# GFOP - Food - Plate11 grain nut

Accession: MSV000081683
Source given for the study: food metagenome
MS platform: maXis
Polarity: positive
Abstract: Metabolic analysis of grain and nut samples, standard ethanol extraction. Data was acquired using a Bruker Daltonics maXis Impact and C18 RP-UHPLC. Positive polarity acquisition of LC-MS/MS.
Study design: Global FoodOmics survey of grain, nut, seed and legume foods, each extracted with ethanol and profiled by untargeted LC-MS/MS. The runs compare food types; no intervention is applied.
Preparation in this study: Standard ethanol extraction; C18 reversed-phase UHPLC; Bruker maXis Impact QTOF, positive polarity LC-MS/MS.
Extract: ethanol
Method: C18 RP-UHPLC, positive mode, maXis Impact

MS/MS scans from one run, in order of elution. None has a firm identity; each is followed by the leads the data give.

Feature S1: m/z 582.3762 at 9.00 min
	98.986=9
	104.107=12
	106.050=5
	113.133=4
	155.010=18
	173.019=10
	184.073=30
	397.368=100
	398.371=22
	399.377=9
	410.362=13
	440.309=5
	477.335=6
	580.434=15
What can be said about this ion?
Tentatively the lipid LPS 22:0 (C28H56NO9P, [M+H]+). Estimated probability 0.66.
Assigned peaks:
104.107 C5H14NO+
106.050 C3H8NO3+
113.133 C8H17+
155.010 C3H8O5P+
184.073 C5H15NO4P+
397.368 C25H49O3+ loss of C3H8NO6P
410.362 C25H48NO3+ loss of C3H9O6P
477.335 C25H50O6P+ loss of C3H7NO3

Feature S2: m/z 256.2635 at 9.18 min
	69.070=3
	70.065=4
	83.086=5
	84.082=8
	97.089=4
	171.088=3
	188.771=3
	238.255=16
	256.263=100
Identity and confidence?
Ion formula C16H34NO+; adduct and structure open. A better scan would help confirm this.

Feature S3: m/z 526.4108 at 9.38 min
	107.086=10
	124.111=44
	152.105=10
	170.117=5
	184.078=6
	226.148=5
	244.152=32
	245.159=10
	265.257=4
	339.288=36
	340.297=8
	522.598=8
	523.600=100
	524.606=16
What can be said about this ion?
Tentative composition C30H56NO6+. Another ion of the same compound would help confirm this. Much of the strong signal is not assigned to this ion.

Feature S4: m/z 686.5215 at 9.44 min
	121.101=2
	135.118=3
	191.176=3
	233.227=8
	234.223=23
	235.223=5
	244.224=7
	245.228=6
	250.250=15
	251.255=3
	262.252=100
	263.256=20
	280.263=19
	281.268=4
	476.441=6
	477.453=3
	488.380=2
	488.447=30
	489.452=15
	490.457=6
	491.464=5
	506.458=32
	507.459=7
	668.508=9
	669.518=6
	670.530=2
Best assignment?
Tentatively the lipid HexCer 32:2;O3 (C38H71NO9, [M+H]+). Estimated probability 0.62.
Assigned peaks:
233.227 C17H29+
262.252 C18H32N+
280.263 C18H34NO+
488.447 C32H58NO2+ loss of C6H14O7
489.452 C29H61O5+ loss of C9H11NO4
506.458 C32H60NO3+ loss of C6H12O6
668.508 C38H70NO8+ loss of H2O

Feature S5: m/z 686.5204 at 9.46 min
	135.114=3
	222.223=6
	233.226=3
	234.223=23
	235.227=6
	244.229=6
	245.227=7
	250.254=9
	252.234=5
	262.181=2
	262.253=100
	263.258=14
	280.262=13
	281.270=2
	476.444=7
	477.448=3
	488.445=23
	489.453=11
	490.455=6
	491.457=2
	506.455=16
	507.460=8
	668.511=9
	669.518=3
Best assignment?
Tentatively the lipid HexCer 32:2;O3 (C38H71NO9, [M+H]+). Estimated probability 0.61.
Assigned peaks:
234.223 C16H28N+
262.253 C18H32N+
488.445 C32H58NO2+ loss of C6H14O7
489.453 C32H59NO2+•
668.511 C38H70NO8+ loss of H2O

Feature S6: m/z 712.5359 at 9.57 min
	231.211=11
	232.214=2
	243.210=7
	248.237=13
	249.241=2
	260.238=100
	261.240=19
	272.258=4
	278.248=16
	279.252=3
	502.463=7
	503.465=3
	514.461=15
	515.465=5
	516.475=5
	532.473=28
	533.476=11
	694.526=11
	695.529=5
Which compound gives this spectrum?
Tentatively the lipid HexCer 34:3;O3 (C40H73NO9, [M+H]+). Estimated probability 0.60.
Assigned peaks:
231.211 C17H27+
243.210 C18H27+
248.237 C17H30N+
260.238 C18H30N+
272.258 C16H34NO2+
278.248 C18H32NO+
502.463 C33H60NO2+
514.461 C34H60NO2+ loss of C6H14O7
532.473 C34H62NO3+ loss of C6H12O6
694.526 C40H72NO8+ loss of H2O

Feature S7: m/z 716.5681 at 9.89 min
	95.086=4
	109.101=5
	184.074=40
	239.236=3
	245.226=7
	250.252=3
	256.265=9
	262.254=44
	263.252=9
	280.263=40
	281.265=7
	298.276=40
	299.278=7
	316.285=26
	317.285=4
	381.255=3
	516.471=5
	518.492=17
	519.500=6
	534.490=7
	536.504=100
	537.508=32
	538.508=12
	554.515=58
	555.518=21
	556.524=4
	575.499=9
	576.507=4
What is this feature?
Mass differences fit C6H10O5 to 554.515, C6H12O6 to 536.504. Fragments with one fitting formula: 109.101 C8H13+.

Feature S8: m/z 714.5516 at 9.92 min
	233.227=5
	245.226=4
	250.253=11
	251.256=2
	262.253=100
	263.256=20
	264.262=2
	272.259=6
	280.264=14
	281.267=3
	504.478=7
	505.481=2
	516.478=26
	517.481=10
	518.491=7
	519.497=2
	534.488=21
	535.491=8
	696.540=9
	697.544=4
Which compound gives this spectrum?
Tentatively the lipid HexCer 34:2;O3 (C40H75NO9, [M+H]+). Estimated probability 0.53.
Assigned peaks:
233.227 C17H29+
250.253 C17H32N+
262.253 C18H32N+
272.259 C16H34NO2+
280.264 C18H34NO+
504.478 C33H62NO2+
516.478 C34H62NO2+ loss of C6H14O7
534.488 C34H64NO3+ loss of C6H12O6
696.540 C40H74NO8+ loss of H2O

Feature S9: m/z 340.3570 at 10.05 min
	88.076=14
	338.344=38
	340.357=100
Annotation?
Ion formula C22H46NO+; adduct and structure open. A better scan would help confirm this.

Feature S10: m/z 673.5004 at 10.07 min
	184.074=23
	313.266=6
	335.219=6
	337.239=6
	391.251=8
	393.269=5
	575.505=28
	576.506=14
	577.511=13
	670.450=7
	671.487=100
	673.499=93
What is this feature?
Tentative composition C39H70NaO7+. A better scan would help confirm this.

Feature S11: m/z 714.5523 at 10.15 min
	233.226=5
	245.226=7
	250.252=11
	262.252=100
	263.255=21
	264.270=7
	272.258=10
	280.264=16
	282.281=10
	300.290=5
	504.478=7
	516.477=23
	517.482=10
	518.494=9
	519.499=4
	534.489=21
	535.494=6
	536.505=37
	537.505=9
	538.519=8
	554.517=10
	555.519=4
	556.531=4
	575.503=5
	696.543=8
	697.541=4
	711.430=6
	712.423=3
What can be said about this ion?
Tentatively the lipid HexCer 34:2;O3 (C40H75NO9, [M+H]+). Estimated probability 0.51.
Assigned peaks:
233.226 C17H29+
245.226 C18H29+
262.252 C18H32N+
272.258 C16H34NO2+
280.264 C18H34NO+
300.290 C18H38NO2+
504.478 C33H62NO2+
516.477 C34H62NO2+ loss of C6H14O7
518.494 C34H64NO2+ loss of C6H12O7
534.489 C34H64NO3+ loss of C6H12O6
536.505 C34H66NO3+ loss of C6H10O6
538.519 C34H68NO3+ loss of C6H8O6
575.503 C37H67O4+ loss of C3H9NO5
696.543 C40H74NO8+ loss of H2O

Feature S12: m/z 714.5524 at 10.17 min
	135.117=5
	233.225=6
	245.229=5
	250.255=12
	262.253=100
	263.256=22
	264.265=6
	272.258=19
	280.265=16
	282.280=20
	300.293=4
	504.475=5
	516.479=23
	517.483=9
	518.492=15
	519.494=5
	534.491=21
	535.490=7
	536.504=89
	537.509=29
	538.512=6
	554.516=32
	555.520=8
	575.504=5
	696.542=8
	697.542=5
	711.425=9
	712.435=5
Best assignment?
Tentatively the lipid HexCer 34:2;O3 (C40H75NO9, [M+H]+). Estimated probability 0.54.
Assigned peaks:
135.117 C10H15+
262.253 C18H32N+
272.258 C16H34NO2+
282.280 C18H36NO+
516.479 C34H62NO2+ loss of C6H14O7
518.492 C34H64NO2+ loss of C6H12O7
536.504 C34H66NO3+ loss of C6H10O6
575.504 C37H67O4+ loss of C3H9NO5
696.542 C40H74NO8+ loss of H2O

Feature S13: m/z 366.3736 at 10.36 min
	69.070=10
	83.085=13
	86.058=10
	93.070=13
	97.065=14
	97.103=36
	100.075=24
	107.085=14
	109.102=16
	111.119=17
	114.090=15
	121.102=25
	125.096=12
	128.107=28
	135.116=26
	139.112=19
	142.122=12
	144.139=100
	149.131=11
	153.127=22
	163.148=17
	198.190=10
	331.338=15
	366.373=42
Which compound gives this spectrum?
Ion formula C24H48NO+; adduct and structure open. Estimated probability 0.95.
Assigned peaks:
69.070 C5H9+
83.085 C6H11+
93.070 C7H9+
97.065 C6H9O+
100.075 C5H10NO+
107.085 C8H11+
109.102 C8H13+
114.090 C6H12NO+
121.102 C9H13+
125.096 C8H13O+
128.107 C7H14NO+
139.112 C9H15O+
142.122 C8H16NO+
144.139 C8H18NO+
153.127 C10H17O+
163.148 C12H19+
366.373 C24H48NO+ precursor

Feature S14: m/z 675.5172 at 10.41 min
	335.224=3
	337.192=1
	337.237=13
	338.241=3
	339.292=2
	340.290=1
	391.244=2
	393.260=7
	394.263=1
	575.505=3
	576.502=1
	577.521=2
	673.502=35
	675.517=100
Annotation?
Ion formula C39H72NaO7+; adduct and structure open.

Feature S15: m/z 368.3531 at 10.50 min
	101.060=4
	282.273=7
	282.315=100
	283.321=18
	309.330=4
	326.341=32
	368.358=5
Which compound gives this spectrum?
Ion C23H46NO2+, likely [M+H]+ of C23H45NO2; structure open. Estimated probability 0.74.
Assigned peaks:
101.060 C5H9O2+
282.315 C19H40N+ loss of C4H6O2
326.341 C21H44NO+ loss of C2H2O

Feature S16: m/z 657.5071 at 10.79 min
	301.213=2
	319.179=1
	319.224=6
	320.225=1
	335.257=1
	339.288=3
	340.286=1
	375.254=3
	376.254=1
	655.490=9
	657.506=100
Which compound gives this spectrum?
Ion formula C39H70NaO6+; adduct and structure open. Class: Glycerolipids. Estimated probability 0.97.
Assigned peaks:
301.213 C18H30NaO2+
319.224 C18H32NaO3+
335.257 C21H35O3+
339.288 C21H39O3+
375.254 C23H35O4+
657.506 C39H70NaO6+ precursor

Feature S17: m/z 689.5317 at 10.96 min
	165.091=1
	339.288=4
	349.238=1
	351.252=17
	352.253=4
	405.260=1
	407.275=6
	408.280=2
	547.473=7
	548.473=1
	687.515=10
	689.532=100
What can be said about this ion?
Tentative composition C40H74NaO7+.
Assigned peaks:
165.091 C10H13O2+
339.288 C19H40NaO3+
349.238 C21H33O4+
351.252 C21H35O4+
405.260 C22H38NaO5+
547.473 C35H63O4+ loss of C5H11NaO3
689.532 C40H74NaO7+ precursor

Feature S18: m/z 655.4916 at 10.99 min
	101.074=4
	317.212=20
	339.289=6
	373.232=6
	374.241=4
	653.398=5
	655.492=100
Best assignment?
Tentative composition C39H68NaO6+.
Assigned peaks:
317.212 C20H29O3+
339.289 C21H39O3+
655.492 C39H68NaO6+ precursor

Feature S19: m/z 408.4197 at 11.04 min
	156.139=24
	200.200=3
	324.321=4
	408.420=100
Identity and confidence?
Tentative composition C27H54NO+. A better scan would help confirm this.
